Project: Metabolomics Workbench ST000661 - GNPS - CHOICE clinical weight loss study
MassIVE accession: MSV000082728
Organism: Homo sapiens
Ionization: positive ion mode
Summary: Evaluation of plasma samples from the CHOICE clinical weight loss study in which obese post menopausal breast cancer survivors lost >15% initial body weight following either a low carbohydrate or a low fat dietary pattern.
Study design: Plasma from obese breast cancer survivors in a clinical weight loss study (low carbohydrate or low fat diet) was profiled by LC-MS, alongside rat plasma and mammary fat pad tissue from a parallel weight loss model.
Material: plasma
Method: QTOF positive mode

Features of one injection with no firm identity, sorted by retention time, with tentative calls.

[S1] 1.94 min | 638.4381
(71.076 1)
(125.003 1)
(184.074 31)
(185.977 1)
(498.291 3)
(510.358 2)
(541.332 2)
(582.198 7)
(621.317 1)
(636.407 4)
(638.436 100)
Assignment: Likely the lipid PS O-26:0 (C32H64NO9P, [M+H]+). A better scan would help confirm this.
Peak formulas, by exact mass: 638.436: precursor; 510.358: C25H53NO7P+ (loss of C7H12O2); 184.074: C5H15NO4P+

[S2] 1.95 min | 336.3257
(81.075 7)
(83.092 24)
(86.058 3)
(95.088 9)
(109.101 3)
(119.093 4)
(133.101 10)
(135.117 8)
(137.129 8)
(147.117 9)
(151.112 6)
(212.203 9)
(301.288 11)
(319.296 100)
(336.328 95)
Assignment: Tentative composition C22H42NO+. A better scan would help confirm this.

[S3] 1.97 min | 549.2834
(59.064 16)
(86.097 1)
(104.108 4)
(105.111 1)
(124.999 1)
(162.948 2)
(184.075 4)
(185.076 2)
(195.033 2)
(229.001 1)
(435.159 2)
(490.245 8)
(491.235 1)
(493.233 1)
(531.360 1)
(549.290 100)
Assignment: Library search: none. No formula scored well. Fragments with one fitting formula: 104.108 C5H14NO+, 86.097 C5H12N+. Possible markers: 104.108 (choline).

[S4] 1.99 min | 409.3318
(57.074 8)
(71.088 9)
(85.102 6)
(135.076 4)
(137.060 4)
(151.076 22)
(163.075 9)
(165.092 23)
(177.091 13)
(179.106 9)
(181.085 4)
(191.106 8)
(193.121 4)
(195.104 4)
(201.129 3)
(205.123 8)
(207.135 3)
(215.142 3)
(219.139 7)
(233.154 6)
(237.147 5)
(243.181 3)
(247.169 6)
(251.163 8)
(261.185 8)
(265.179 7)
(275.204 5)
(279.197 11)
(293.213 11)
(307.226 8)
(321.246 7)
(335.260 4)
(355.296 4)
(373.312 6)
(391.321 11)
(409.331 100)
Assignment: Tentative composition C25H45O4+. A better scan would help confirm this.
Peak formulas, by exact mass: 409.331: precursor; 391.321: C25H43O3+ (loss of H2O); 373.312: C25H41O2+ (loss of 2 H2O); 335.260: C21H35O3+ (loss of C4H10O); 307.226: C19H31O3+ (loss of C6H14O); 293.213: C18H29O3+ (loss of C7H16O); 279.197: C17H27O3+ (loss of C8H18O); 265.179: C16H25O3+ (loss of C9H20O); 219.139: C14H19O2+ (loss of C11H26O2); 205.123: C13H17O2+; 181.085: C10H13O3+; 179.106: C11H15O2+; 177.091: C11H13O2+; 165.092: C10H13O2+; 163.075: C10H11O2+; 151.076: C9H11O2+; 137.060: C8H9O2+; 85.102: C6H13+

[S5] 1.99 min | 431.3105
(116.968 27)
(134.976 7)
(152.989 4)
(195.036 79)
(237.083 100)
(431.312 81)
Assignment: Tentative composition C25H44NaO4+. Another ion of the same compound would help confirm this. Much of the strong signal is not assigned to this ion.

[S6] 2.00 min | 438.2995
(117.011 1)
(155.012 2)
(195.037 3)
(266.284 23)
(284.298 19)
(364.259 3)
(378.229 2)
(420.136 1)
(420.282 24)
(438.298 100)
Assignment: Tentative composition C21H45NO6P+. A better scan would help confirm this.

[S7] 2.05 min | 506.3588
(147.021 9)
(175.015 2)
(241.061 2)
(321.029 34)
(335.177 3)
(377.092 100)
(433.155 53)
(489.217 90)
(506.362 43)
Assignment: Tentative composition C26H53NO6P+. Much of the strong signal is not assigned to this ion.

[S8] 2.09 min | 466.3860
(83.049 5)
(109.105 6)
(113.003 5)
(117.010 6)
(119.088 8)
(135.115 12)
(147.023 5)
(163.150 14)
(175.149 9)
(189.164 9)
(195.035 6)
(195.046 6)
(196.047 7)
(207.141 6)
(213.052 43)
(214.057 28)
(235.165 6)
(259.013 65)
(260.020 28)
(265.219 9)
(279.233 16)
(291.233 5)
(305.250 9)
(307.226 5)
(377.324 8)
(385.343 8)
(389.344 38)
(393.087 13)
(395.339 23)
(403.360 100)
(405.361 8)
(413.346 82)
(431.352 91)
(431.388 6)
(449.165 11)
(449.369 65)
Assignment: Ion formula C28H52NO4+; adduct and structure open. A better scan would help confirm this.
